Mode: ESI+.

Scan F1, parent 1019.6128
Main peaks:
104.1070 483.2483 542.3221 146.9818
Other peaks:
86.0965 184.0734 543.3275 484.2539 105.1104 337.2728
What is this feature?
Small ions: 104.1070 C5H14NO+, 86.0965 C5H12N+. Formula: undetermined. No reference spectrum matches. Observed at 5.1 min.

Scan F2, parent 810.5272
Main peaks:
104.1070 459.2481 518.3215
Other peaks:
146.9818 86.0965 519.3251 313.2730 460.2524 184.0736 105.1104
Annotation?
Small ions: 104.1070 C5H14NO+, 86.0965 C5H12N+. Formula: undetermined. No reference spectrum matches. Observed at 5.2 min.

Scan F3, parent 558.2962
Main peaks:
104.1069 [C5H14NO+] 86.0965 [C5H12N+]
Other peaks:
499.2220 [C23H41KO7P+ (C3H9N lost)] 105.1103 558.2936 [C26H50KNO7P+ (precursor)] 500.2249
Identity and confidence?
Tentatively the lipid LPC 18:2 (C26H50NO7P, [M+K]+). Confidence 0.58. Observed at 5.1 min.

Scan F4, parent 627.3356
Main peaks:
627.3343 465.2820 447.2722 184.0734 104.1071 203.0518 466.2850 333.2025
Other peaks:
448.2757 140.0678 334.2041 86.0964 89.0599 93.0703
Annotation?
Neutral losses: C6H10O5 to 465.2820, C6H12O6 to 447.2722. Small ions: 104.1071 C5H14NO+, 93.0703 C7H9+, 89.0599 C4H9O2+, 86.0964 C5H12N+. Formula: undetermined. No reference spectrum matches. Observed at 5.1 min.

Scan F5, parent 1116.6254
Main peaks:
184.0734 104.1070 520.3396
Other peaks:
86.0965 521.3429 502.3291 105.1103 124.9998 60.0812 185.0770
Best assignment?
Small ions: 104.1070 C5H14NO+, 86.0965 C5H12N+. Formula: undetermined. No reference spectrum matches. Observed at 5.1 min.

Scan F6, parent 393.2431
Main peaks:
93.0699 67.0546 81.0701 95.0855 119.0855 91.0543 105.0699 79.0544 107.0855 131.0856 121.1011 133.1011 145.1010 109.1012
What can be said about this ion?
Candidate ion formulas, none certain: C26H33O3+, score 0.51. If C26H33O3+: fragments: 145.1010 C11H13+, 133.1011 C10H13+, 131.0856 C10H11+, 121.1011 C9H13+, 119.0855 C9H11+, 109.1012 C8H13+, 107.0855 C8H11+, 105.0699 C8H9+, 95.0855 C7H11+, 93.0699 C7H9+, 91.0543 C7H7+, 81.0701 C6H9+, 79.0544 C6H7+, 67.0546 C5H7+. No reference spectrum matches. Observed at 5.2 min.

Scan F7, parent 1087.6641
Main peaks:
104.1070 [C5H14NO+] 184.0733 [C5H15NO4P+] 86.0965 [C5H12N+] 520.3395
Other peaks:
568.3400 60.0812 [C3H10N+] 124.9997 [C2H6O4P+] 105.1102 521.3436 185.0768 569.3436
Which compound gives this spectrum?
Ion formula probably C56H101N2O14P2+. Confidence 0.59. Observed at 5.1 min.

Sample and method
Organism or sample type: Mus musculus
Instrument: Q Exactive
Study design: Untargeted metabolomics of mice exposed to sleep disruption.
Preparation in this study: C18 reversed-phase UHPLC with Thermo Q Exactive, positive polarity LC-MS/MS.
Strain: C57BL/6N
Method: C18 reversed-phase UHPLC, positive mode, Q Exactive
Treatment: sleep disruption (group not specified)
Dataset: ONR MouseStudy
Tags: Sleep disruption
